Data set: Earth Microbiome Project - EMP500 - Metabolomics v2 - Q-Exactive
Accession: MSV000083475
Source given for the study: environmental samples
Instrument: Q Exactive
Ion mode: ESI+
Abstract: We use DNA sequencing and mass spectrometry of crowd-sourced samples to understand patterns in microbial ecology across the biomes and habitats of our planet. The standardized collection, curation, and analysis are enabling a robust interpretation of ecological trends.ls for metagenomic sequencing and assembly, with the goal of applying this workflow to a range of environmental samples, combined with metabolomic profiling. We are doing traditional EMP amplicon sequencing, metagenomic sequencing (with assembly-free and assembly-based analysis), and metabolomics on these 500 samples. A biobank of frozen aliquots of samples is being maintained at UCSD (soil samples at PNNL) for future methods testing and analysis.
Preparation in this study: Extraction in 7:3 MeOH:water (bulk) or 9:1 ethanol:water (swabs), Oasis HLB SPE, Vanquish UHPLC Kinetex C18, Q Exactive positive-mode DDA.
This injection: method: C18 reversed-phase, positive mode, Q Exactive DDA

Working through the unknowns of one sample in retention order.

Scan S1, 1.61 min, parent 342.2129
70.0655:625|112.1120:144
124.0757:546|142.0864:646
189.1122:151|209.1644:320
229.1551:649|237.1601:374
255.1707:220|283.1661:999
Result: Small ions: 142.0864 C7H12NO2+, 124.0757 C7H10NO+, 112.1120 C7H14N+, 70.0655 C4H8N+. Often a marker: 70.0655 (proline immonium); isomers are possible.

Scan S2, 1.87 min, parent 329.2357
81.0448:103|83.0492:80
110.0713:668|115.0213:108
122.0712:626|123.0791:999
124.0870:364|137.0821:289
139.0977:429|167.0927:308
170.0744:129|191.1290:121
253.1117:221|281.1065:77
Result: Small ions: 139.0977 C6H11N4+, 124.0870 C6H10N3+, 122.0712 C6H8N3+, 110.0713 C5H8N3+, 83.0492 C5H7O+, 81.0448 C4H5N2+. Often a marker: 110.0713 (histidine immonium); isomers are possible.

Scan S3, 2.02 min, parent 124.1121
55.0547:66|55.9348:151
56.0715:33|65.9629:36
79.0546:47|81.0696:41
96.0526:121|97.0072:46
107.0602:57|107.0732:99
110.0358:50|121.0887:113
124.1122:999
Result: Best ion formula, uncertain: C8H14N+.

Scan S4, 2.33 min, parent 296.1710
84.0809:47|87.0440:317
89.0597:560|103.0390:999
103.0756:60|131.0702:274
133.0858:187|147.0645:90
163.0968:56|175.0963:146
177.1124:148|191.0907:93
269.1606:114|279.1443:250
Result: Peaks explained: 279.1443 C12H23O7+, 133.0858 C6H13O3+, 131.0702 C6H11O3+, 103.0390 C4H7O3+, 89.0597 C4H9O2+, 87.0440 C4H7O2+. [M+NH4]+ of C12H22O7; best candidate, uncertain: 1,4,7,10,13,16-hexaoxacyclooctadecan-2-one, O=C1COCCOCCOCCOCCOCCO1. Confidence 0.65.
Structure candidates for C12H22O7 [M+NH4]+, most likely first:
1,4,7,10,13,16-hexaoxacyclooctadecan-2-one, O=C1COCCOCCOCCOCCOCCO1, p=0.65
other, p=0.35

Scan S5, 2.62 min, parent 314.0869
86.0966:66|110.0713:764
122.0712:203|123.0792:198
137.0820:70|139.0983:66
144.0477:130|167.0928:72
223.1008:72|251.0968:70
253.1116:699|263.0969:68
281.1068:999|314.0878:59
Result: Small ions: 167.0928 C7H11N4O+, 139.0983 C6H11N4+, 137.0820 C6H9N4+, 122.0712 C6H8N3+, 110.0713 C5H8N3+, 86.0966 C5H12N+. Often a marker: 110.0713 (histidine immonium); isomers are possible.

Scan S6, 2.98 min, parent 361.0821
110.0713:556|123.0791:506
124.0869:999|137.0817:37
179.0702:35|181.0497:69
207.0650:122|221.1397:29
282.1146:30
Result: Small ions: 124.0869 C6H10N3+, 110.0713 C5H8N3+. Often a marker: 110.0713 (histidine immonium); isomers are possible.

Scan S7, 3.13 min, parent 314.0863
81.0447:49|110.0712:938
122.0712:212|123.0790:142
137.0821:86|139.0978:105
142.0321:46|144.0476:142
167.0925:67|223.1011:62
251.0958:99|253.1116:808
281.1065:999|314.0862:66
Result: Small ions: 167.0925 C7H11N4O+, 139.0978 C6H11N4+, 137.0821 C6H9N4+, 122.0712 C6H8N3+, 110.0712 C5H8N3+. Often a marker: 110.0712 (histidine immonium); isomers are possible.

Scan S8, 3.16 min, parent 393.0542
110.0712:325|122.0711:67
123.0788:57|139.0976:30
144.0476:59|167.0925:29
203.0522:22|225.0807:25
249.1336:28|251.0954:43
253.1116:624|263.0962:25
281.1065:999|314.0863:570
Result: Small ions: 122.0711 C6H8N3+, 110.0712 C5H8N3+. Often a marker: 110.0712 (histidine immonium); isomers are possible.

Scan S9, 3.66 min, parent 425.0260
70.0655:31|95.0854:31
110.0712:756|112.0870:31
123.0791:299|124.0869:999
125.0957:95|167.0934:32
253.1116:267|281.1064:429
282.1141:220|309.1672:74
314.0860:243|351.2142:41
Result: Small ions: 125.0957 C8H13O+, 124.0869 C6H10N3+, 110.0712 C5H8N3+. Often a marker: 110.0712 (histidine immonium); isomers are possible.

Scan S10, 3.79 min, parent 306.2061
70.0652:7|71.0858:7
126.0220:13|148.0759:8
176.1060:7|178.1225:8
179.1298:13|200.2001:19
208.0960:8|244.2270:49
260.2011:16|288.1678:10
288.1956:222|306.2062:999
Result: Likely formula C18H27NO3 ([M+H]+, ion C18H28NO3+). Confidence 0.86.

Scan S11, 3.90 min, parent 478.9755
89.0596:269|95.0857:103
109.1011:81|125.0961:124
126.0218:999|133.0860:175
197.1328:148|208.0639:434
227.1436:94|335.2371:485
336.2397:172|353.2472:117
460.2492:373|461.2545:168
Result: Small ions: 133.0860 C6H13O3+, 125.0961 C8H13O+, 109.1011 C8H13+, 95.0857 C7H11+, 89.0596 C4H9O2+. Often a marker: 133.0860 (polyethylene glycol unit), 89.0596 (polyethylene glycol unit); isomers are possible.

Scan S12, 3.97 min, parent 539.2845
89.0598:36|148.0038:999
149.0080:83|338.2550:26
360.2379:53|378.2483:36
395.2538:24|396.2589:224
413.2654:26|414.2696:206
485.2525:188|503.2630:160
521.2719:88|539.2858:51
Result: [M+Na]+ of C26H45NO7S; probably Taurocholic acid, CC(CCC(=O)NCCS(=O)(=O)O)C1CCC2C3C(O)CC4CC(O)CCC4(C)C3CC(O)C12C or a near isomer. The selected precursor is its M+1 isotope peak. Confidence 0.75.

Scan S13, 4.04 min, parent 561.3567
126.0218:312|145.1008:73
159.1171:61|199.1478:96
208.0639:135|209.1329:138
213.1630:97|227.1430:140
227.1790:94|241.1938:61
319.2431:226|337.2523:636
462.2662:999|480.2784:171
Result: Likely formula C28H49NO7S ([M+NH4]+, ion C28H53N2O7S+). Confidence 0.73.

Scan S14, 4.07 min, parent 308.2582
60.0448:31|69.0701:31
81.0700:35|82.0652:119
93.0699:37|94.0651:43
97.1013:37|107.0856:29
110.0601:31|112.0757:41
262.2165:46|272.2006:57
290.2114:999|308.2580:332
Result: Best ion formula, uncertain: C19H34NO2+.

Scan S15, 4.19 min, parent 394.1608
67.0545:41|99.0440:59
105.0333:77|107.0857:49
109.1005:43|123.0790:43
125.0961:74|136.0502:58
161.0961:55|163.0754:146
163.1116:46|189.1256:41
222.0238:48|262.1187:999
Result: Best ion formula, uncertain: C18H24N3O7+. Confidence 0.53.

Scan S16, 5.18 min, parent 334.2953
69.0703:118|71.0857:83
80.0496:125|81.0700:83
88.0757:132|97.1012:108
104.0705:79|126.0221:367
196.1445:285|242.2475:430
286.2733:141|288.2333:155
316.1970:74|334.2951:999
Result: Assigned ions: 286.2733 C17H36NO2+, 242.2475 C15H32NO+, 97.1012 C7H13+, 69.0703 C5H9+. Best ion formula, uncertain: C18H40NO4+. Confidence 0.66.

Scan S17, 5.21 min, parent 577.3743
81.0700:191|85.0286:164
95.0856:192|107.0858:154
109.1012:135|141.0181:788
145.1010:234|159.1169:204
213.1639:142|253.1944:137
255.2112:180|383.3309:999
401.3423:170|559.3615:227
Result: Best ion formula, uncertain: C33H53O8+. Confidence 0.84.

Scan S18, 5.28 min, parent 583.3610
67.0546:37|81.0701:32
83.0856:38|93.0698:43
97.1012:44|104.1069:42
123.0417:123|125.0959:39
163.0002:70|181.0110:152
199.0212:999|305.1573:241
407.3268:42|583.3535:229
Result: Best ion formula, uncertain: C33H52NaO7+. Another ion of the same compound would help confirm this. Confidence 0.71.

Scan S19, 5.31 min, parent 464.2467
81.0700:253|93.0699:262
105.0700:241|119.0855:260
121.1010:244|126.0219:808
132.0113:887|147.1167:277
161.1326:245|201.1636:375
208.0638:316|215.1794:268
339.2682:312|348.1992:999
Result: Best ion formula, uncertain: C25H38NO5S+. Confidence 0.61.

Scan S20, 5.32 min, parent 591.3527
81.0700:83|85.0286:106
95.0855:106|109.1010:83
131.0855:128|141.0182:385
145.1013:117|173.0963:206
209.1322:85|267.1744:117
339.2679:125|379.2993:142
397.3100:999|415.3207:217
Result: Likely formula C33H50O9 ([M+H]+, ion C33H51O9+). Likely class: Steroids and steroid derivatives. Confidence 0.74.

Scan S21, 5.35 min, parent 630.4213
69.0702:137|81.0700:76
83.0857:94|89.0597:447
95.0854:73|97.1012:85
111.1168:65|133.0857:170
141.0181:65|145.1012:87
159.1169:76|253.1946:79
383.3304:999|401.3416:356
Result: Peaks explained: 401.3416 C27H45O2+, 89.0597 C4H9O2+. Best ion formula, uncertain: C33H60NO10+. Confidence 0.78.

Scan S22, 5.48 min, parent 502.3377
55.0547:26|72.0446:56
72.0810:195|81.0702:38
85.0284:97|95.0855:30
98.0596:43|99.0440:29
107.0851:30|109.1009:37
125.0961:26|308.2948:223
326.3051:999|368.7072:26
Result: Candidate ion formulas, none certain: C26H48NO8+ (score 0.79, explains 88%). Mass differences fit C6H8O6 to 326.3051. Small ions: 85.0284 C4H5O2+, 72.0810 C4H10N+, 72.0446 C3H6NO+.

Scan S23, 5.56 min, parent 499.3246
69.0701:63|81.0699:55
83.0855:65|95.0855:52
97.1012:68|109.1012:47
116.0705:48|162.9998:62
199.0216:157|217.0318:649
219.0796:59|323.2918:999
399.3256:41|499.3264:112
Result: Mass differences fit C6H8O6 to 323.2918. Small ions: 97.1012 C7H13+, 95.0855 C7H11+, 83.0855 C6H11+, 81.0699 C6H9+, 69.0701 C5H9+.

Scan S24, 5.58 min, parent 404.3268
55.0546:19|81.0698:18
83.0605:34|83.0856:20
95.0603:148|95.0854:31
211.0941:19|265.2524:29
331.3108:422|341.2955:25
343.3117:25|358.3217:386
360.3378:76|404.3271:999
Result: Assigned ions: 358.3217 C23H40N3+, 331.3108 C22H39N2+. Best ion formula, uncertain: C24H42N3O2+. Confidence 0.76.

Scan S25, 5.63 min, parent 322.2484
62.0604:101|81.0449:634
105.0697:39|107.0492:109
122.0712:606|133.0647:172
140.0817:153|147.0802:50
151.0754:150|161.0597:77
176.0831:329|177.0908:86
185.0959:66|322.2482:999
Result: Candidate ion formulas, none certain: C18H32N3O2+ (score 0.35, explains 83%). Small ions: 151.0754 C9H11O2+, 140.0817 C6H10N3O+, 122.0712 C6H8N3+, 107.0492 C7H7O+, 105.0697 C8H9+, 81.0449 C4H5N2+, 62.0604 C2H8NO+.

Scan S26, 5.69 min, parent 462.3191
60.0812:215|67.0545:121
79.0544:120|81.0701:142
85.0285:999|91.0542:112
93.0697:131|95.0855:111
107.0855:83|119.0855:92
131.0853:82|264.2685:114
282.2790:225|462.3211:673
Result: Fragments: 282.2790 C18H36NO+, 85.0285 C4H5O2+. A weak lead: CAR 20:5;O, C27H43NO5, [M+H]+. Confidence 0.78.

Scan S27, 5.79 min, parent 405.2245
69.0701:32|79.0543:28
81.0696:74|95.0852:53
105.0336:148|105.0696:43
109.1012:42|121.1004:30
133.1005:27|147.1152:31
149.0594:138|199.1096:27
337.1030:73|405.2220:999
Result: Small ions: 109.1012 C8H13+, 105.0696 C8H9+, 95.0852 C7H11+, 81.0696 C6H9+, 79.0543 C6H7+, 69.0701 C5H9+.

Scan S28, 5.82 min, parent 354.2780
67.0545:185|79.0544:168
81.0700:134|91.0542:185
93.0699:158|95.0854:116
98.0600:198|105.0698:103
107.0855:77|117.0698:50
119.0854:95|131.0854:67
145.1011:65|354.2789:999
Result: Peaks explained: 98.0600 C5H8NO+, 91.0542 C7H7+, 67.0545 C5H7+. Best ion formula, uncertain: C24H36NO+. Confidence 0.59.

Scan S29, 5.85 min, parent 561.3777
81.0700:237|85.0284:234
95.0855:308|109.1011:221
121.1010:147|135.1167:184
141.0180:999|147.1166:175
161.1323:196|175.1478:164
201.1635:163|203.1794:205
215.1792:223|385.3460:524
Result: Best ion formula, uncertain: C33H53O7+. Confidence 0.65.
